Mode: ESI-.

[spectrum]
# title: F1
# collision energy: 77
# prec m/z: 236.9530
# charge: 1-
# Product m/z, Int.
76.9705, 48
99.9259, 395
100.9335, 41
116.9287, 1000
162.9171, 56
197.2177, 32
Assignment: Reads as metal adduct ion. Observed at 16.4 min.

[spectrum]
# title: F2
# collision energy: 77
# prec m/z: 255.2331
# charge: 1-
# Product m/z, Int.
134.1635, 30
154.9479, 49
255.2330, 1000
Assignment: Composition C16H31O2-; not identified further. A better scan would help confirm this. Observed at 16.4 min.

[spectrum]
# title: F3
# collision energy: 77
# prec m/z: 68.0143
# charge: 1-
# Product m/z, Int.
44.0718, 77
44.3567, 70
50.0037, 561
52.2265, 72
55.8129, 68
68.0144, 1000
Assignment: C3H2NO-; most likely C3H3NO as [M-H]-. No structure assigned. Observed at 16.4 min.
Peak assignments: 68.0144 = C3H2NO- precursor; 50.0037 = C3N-

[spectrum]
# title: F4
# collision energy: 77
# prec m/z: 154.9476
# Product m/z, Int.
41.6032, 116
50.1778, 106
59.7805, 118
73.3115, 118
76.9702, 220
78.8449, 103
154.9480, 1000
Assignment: Ion formula probably C2H3O4S2-. A better scan would help confirm this. The spectrum may be mixed. Observed at 16.4 min.

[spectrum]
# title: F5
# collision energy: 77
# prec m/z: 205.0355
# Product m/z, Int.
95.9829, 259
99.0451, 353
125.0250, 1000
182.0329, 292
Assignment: [M-H]- of C7H10O7; best candidate, uncertain: 2-methylcitrate, CC(C(=O)O)C(O)(CC(=O)O)C(=O)O. Observed at 16.4 min.
Structure candidates for C7H10O7 [M-H]-, most likely first: 0.51 2-methylcitrate, CC(C(=O)O)C(O)(CC(=O)O)C(=O)O; 0.17 Homocitric acid, O=C(O)CCC(O)(CC(=O)O)C(=O)O; 0.16 3-(carboxymethyl)-3-hydroxypentanedioic acid, O=C(O)CC(O)(CC(=O)O)CC(=O)O; 0.16 not listed
Peak assignments: 125.0250 = C6H5O3-; 99.0451 = C5H7O2-

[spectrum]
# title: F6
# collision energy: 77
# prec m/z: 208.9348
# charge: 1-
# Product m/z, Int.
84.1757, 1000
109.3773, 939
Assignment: Ion formula probably C5H3Cl2N2OS-. A better scan would help confirm this. Much of the strong signal is not assigned to this ion. Observed at 16.5 min.

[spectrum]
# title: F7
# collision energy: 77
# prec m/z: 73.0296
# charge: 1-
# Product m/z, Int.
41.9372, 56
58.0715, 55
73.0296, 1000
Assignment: Composition C3H5O2-; not identified further. A better scan would help confirm this. Observed at 16.5 min.

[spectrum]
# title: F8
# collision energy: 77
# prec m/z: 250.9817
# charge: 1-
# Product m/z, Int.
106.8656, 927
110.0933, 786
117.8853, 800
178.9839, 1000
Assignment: Reads as inorganic or metal-containing ion. Observed at 16.5 min.

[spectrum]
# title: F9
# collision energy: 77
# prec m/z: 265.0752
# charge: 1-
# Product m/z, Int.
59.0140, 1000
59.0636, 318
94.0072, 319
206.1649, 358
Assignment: Composition C10H17O6S-; not identified further. A better scan would help confirm this. Observed at 16.5 min.
Peak assignments: 59.0140 = C2H3O2-

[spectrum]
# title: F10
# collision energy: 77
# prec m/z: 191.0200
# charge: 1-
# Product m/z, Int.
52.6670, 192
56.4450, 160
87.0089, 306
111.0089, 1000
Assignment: [M-H]- of C6H8O7; a weak lead is Citric acid, O=C(O)CC(O)(CC(=O)O)C(=O)O or something close to it. A better scan would help confirm this. Observed at 16.5 min.
Structure candidates for C6H8O7 [M-H]-, most likely first: 0.43 Citric acid, O=C(O)CC(O)(CC(=O)O)C(=O)O; 0.11 2-(dioxiran-3-ylmethyl)-2-hydroxybutanedioic acid, O=C(O)CC(O)(CC1OO1)C(=O)O; 0.04 4,5-dehydro-glucuronic acid, O=C(O)C1=C(O)C(O)C(O)C(O)O1; 0.42 not listed
Peak assignments: 111.0089 = C5H3O3-; 87.0089 = C3H3O3-

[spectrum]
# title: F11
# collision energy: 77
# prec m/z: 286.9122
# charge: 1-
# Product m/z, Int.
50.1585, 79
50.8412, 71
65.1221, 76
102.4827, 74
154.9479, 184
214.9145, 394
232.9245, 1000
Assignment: Reads as inorganic or metal-containing ion. A better scan would help confirm this. Observed at 16.5 min.

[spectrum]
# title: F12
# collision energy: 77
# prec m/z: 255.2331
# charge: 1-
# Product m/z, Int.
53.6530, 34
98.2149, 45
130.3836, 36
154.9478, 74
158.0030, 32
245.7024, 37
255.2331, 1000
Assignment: Composition C16H31O2-; not identified further. A better scan would help confirm this. Observed at 16.5 min.

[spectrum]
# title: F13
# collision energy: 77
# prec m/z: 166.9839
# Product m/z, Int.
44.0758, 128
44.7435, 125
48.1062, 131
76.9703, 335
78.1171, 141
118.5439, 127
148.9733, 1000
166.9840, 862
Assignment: Reads as inorganic or metal-containing ion. Observed at 16.5 min.

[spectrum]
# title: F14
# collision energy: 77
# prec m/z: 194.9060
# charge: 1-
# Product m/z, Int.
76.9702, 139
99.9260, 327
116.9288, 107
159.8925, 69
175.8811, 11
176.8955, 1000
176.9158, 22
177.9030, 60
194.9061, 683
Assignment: Reads as inorganic or metal-containing ion. Observed at 16.5 min.

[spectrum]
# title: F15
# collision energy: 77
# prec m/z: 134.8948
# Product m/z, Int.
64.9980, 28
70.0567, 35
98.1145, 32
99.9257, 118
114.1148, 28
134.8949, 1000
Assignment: Reads as inorganic or metal-containing ion. A better scan would help confirm this. Observed at 16.5 min.

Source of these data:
Mass spectrometer: Thermo Orbitrap Exploris 240
Run type: pooled QC
Run details: material: Bacterial cells
Dataset: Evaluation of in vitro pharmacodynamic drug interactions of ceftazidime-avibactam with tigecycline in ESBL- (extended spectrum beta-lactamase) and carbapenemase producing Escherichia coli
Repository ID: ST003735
